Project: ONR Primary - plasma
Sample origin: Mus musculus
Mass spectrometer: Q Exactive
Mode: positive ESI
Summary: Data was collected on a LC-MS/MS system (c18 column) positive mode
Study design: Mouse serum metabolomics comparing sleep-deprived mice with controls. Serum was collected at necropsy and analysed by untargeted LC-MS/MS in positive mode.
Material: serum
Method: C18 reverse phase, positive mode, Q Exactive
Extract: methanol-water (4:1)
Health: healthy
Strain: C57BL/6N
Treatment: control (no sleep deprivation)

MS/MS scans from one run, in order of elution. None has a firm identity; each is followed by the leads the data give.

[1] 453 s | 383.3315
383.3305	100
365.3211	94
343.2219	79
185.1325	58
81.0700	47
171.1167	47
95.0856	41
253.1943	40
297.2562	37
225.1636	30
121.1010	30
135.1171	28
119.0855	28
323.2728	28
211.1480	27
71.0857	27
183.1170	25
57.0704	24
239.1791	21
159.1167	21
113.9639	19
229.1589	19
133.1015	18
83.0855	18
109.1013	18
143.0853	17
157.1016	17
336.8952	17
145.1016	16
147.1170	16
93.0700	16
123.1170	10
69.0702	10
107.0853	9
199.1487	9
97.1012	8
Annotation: Ion formula probably C27H43O+. Likely class: Steroids and steroid derivatives.
Possible structures (probability): 20% CC(C)CCCC(C)C1CC=C2C3=C(CCC21C)C1(C)CCC(O)CC1=CC3 as [M+H]+ | 6% 25-Dehydrovitamin D3, C=C(C)CCCC(C)C1CCC2C(=CC=C3CC(O)CCC3=C)CCCC21C as [M+H]+ | 5% alfacalcidol, C=C1C(=CC=C2CCCC3(C)C2CCC3C(C)CCCC(C)C)CC(O)CC1O as [M+H-H2O]+ | 69% something else

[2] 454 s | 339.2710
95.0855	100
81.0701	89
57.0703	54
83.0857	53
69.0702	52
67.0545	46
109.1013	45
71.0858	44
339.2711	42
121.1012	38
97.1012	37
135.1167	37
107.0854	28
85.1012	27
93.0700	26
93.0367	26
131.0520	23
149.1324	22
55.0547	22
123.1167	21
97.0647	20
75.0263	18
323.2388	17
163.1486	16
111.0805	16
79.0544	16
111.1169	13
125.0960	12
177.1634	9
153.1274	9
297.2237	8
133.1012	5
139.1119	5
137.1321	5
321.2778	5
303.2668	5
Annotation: Formula candidates: C21H39OS+ (score 0.84, explains 100%). Low-mass fragments fit 109.1013 C8H13+, 95.0855 C7H11+, 83.0857 C6H11+, 81.0701 C6H9+, 71.0858 C5H11+, 69.0702 C5H9+, 67.0545 C5H7+, 57.0703 C4H9+.

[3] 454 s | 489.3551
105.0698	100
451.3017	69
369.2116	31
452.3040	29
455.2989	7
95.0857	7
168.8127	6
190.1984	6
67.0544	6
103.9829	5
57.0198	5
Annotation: Low-mass fragments fit 105.0698 C8H9+, 95.0857 C7H11+, 67.0544 C5H7+.

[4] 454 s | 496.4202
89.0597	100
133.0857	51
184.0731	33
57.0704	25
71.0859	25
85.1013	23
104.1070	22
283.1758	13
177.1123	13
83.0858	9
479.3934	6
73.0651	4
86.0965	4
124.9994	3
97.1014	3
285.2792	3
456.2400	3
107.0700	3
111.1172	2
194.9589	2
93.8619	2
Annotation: Low-mass fragments fit 133.0857 C6H13O3+, 104.1070 C5H14NO+, 89.0597 C4H9O2+, 85.1013 C6H13+, 83.0858 C6H11+, 71.0859 C5H11+, 57.0704 C4H9+. Often a marker: 133.0857 (polyethylene glycol unit), 104.1070 (choline), 89.0597 (polyethylene glycol unit); isomers are possible.

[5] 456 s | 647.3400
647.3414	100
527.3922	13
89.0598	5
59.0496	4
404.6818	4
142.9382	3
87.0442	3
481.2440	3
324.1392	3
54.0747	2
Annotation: Low-mass fragments fit 89.0598 C4H9O2+, 87.0442 C4H7O2+, 59.0496 C3H7O+. Often a marker: 89.0598 (polyethylene glycol unit); isomers are possible.

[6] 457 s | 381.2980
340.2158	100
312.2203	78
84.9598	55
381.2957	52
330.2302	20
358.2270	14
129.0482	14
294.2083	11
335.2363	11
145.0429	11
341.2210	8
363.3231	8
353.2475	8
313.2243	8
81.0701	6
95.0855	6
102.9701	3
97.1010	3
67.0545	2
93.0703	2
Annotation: Low-mass fragments fit 95.0855 C7H11+, 81.0701 C6H9+.

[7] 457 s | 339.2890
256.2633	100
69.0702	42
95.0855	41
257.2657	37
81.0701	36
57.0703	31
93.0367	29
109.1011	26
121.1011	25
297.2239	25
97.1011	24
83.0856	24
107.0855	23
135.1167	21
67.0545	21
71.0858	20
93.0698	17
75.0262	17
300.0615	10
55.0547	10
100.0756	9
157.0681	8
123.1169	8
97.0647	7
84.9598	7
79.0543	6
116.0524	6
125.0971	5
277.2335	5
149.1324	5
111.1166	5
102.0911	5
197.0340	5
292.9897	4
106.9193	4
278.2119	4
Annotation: Composition C21H39O3+; not identified further.

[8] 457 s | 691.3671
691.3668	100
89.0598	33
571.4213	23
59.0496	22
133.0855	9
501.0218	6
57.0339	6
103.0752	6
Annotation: Low-mass fragments fit 103.0752 C5H11O2+, 89.0598 C4H9O2+, 59.0496 C3H7O+, 57.0339 C3H5O+. Often a marker: 89.0598 (polyethylene glycol unit); isomers are possible.

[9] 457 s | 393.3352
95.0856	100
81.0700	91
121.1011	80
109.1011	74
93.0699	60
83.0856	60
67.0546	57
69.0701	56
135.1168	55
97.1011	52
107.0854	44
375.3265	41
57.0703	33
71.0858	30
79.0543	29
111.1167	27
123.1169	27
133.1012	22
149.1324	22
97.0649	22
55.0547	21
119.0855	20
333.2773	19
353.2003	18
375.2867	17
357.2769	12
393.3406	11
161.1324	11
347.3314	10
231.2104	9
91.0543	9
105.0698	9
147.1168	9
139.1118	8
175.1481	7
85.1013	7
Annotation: Tentatively the lipid MG 22:2 (C25H46O4, [M+H-H2O]+).

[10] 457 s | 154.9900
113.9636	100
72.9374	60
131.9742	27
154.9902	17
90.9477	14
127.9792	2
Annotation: Reads as inorganic or metal-containing ion.

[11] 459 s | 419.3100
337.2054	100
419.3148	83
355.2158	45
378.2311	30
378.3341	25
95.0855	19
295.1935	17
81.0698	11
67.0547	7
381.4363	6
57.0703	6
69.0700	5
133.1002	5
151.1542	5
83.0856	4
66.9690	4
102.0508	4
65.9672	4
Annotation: Low-mass fragments fit 95.0855 C7H11+, 81.0698 C6H9+, 69.0700 C5H9+, 67.0547 C5H7+, 57.0703 C4H9+.

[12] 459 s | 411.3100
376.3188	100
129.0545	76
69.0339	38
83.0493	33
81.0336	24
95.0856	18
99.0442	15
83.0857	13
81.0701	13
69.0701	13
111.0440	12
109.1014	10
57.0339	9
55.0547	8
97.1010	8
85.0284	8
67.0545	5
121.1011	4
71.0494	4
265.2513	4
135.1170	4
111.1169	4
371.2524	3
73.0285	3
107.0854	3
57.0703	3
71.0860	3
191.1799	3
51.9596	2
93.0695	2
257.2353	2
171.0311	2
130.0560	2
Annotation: Composition C24H43O5+; not identified further.

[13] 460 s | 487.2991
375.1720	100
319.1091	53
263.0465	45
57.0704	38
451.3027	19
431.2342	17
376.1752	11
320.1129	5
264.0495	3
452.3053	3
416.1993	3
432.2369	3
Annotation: Tentatively CC(C)(C)c1cc2c(c(C(C)(C)C)c1)OP(=O)(O)Oc1c(cc(C(C)(C)C)cc1C(C)(C)C)C2 (C29H43O4P, [M+H]+).
Possible structures for C29H43O4P [M+H]+ (probability): 52% CC(C)(C)c1cc2c(c(C(C)(C)C)c1)OP(=O)(O)Oc1c(cc(C(C)(C)C)cc1C(C)(C)C)C2 | 4% CC(C)(C)c1ccc2c(C(C)(C)C)c1Cc1c(C(C)(C)C)ccc(c1C(C)(C)C)OP(=O)(O)O2 | 4% COP1(=O)Oc2c(cc(C(C)(C)C)cc2C(C)(C)C)-c2cc(C(C)(C)C)cc(C(C)(C)C)c2O1 | 4% CC(C)(C)c1cc2c(c(C(C)(C)C)c1)Cc1c(cc(C(C)(C)C)cc1C(C)(C)C)OP(=O)(O)O2 | 36% something else

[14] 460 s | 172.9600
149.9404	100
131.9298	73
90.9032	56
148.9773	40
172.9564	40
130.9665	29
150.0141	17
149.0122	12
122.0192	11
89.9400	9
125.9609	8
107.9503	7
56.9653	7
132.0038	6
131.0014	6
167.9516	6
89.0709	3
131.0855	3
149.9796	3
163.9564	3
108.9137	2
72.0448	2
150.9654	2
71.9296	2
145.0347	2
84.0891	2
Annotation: Reads as inorganic or metal-containing ion.

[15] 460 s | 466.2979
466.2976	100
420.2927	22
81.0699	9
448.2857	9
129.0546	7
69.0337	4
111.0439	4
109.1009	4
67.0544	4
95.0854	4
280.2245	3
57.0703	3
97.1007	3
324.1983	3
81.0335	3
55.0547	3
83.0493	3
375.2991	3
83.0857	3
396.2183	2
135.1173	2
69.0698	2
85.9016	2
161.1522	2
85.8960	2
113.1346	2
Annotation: Mass differences fit CH2O2 to 420.2927. Low-mass fragments fit 129.0546 C6H9O3+, 111.0439 C6H7O2+, 109.1009 C8H13+, 95.0854 C7H11+, 81.0699 C6H9+, 69.0337 C4H5O+, 67.0544 C5H7+, 57.0703 C4H9+.

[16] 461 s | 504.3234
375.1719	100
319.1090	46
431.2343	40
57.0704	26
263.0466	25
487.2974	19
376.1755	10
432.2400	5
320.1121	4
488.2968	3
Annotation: Tentatively CC(C)(C)c1cc2c(c(C(C)(C)C)c1)OP(=O)(O)Oc1c(cc(C(C)(C)C)cc1C(C)(C)C)C2 (C29H43O4P, [M+NH4]+).
Possible structures for C29H43O4P [M+NH4]+ (probability): 62% CC(C)(C)c1cc2c(c(C(C)(C)C)c1)OP(=O)(O)Oc1c(cc(C(C)(C)C)cc1C(C)(C)C)C2 | 38% something else
